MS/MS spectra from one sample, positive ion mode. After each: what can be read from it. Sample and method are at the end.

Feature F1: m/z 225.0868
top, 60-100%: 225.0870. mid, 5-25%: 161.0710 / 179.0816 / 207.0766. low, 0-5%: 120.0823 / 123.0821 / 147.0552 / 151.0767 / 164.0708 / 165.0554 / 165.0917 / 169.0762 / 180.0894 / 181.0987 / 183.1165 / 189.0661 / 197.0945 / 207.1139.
Likely formula C10H12N2O4 ([M+H]+, ion C10H13N2O4+). Confidence 0.85. tR 3.9 min.
Peak formulas, by exact mass: m/z 147.0552 C8H7N2O+ (C2H6O3 lost) | m/z 161.0710 C9H9N2O+ (CH2O2 + H2O lost) | m/z 164.0708 C9H10NO2+ (CH3NO2 lost) | m/z 165.0554 C9H9O3+ (CH4N2O lost) | m/z 179.0816 C9H11N2O2+ (CH2O2 lost) | m/z 180.0894 C9H12N2O2+• | m/z 189.0661 C10H9N2O2+ (2 H2O lost) | m/z 207.0766 C10H11N2O3+ (H2O lost) | m/z 225.0870 precursor

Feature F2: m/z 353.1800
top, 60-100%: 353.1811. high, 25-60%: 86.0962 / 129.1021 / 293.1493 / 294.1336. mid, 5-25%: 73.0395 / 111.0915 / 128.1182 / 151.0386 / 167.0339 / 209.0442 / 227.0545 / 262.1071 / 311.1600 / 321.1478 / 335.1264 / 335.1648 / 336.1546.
By mass alone: 129.1021 C6H13N2O+, 128.1182 C6H14N3+, 111.0915 C6H11N2+, 86.0962 C5H12N+, 73.0395 C2H5N2O+. Often a marker: 86.0962 (leucine or isoleucine immonium); isomers are possible. No confident formula. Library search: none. tR 4.2 min.

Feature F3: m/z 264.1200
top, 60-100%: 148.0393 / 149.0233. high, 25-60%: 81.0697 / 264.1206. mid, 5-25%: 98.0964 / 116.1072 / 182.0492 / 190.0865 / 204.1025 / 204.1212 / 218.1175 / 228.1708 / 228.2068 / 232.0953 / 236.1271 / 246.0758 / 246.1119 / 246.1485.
Best ion formula, uncertain: C14H18NO4+. Confidence 0.70. tR 4.4 min.
Peak formulas, by exact mass: m/z 81.0697 C6H9+ | m/z 98.0964 C6H12N+ | m/z 116.1072 C6H14NO+ | m/z 148.0393 C8H6NO2+ | m/z 149.0233 C8H5O3+ | m/z 190.0865 C11H12NO2+ (C3H6O2 lost) | m/z 204.1025 C12H14NO2+ (C2H4O2 lost) | m/z 218.1175 C13H16NO2+ (CH2O2 lost) | m/z 236.1271 C13H18NO3+ (CO lost) | m/z 246.1119 C14H16NO3+ (H2O lost) | m/z 264.1206 precursor

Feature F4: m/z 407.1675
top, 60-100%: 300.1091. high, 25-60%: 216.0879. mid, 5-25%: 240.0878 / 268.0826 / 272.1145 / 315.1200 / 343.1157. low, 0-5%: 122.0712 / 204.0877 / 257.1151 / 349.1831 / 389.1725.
No confident formula. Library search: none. tR 4.9 min.

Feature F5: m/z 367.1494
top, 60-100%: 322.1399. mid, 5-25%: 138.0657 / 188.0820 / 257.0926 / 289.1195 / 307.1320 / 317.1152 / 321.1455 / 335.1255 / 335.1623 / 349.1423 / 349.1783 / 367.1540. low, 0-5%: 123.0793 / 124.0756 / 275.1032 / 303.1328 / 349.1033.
Best ion formula, uncertain: C17H23N2O7+. This spectrum alone may not be enough to confirm it. tR 5.0 min.

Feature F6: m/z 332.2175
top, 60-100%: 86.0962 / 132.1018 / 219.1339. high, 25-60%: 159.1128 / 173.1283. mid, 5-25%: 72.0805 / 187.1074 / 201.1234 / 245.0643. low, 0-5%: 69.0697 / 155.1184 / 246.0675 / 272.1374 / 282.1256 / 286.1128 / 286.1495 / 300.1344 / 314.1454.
By mass alone: 173.1283 C8H17N2O2+, 159.1128 C7H15N2O2+, 132.1018 C6H14NO2+, 86.0962 C5H12N+, 72.0805 C4H10N+. Often a marker: 86.0962 (leucine or isoleucine immonium); isomers are possible. Tentative formulas, best first: C15H30N3O5+ (score 0.39, explains 73%). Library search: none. tR 5.2 min.

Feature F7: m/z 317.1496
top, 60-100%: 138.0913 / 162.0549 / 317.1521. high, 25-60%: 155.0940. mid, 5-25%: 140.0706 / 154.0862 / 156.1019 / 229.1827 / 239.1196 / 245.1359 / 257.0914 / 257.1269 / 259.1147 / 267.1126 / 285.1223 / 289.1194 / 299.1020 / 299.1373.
Neutral losses: CH4O to 285.1223. Tentative formulas, best first: C17H21N2O4+ (score 0.95, explains 57%). The first would be C17H20N2O4 as [M+H]+. Assuming C17H21N2O4+: fragment formulas: 285.1223 C16H17N2O3+, 267.1126 C16H15N2O2+, 257.0914 C14H13N2O3+, 162.0549 C9H8NO2+, 156.1019 C8H14NO2+, 154.0862 C8H12NO2+, 140.0706 C7H10NO2+, 138.0913 C8H12NO+. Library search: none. tR 5.4 min.

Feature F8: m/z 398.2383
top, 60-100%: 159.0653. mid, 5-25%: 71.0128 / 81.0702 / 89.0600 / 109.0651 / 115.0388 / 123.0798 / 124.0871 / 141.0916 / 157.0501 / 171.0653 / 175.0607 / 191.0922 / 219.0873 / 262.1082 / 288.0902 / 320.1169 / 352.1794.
Likely formula C17H32O9 ([M+NH4]+, ion C17H36NO9+). Confidence 0.76. tR 6.6 min.
Peak formulas, by exact mass: m/z 71.0128 C3H3O2+ | m/z 81.0702 C6H9+ | m/z 89.0600 C4H9O2+ | m/z 109.0651 C7H9O+ | m/z 115.0388 C5H7O3+ | m/z 123.0798 C8H11O+ | m/z 141.0916 C8H13O2+ | m/z 157.0501 C7H9O4+ | m/z 159.0653 C7H11O4+ | m/z 171.0653 C8H11O4+ | m/z 175.0607 C7H11O5+ | m/z 191.0922 C8H15O5+

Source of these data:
Source given for the study: environmental samples
Mass spectrometer: Q Exactive
Preparation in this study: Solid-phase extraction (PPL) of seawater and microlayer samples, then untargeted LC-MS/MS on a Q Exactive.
Run details: extract: solid-phase extraction (PPL); material: total organic matter; setting: seaspray mesocosm
Data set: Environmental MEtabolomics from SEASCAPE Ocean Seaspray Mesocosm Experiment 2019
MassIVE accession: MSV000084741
